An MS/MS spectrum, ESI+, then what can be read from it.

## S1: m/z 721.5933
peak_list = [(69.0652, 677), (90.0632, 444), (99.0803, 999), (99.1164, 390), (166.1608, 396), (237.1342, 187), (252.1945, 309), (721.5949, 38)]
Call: By mass alone: 99.1164 C7H15+, 99.0803 C6H11O+. Retention 23.8 min.

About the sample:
Organism or sample type: Tolypocladium inflatum
Instrument: 6545 Q-TOF LC/MS
Preparation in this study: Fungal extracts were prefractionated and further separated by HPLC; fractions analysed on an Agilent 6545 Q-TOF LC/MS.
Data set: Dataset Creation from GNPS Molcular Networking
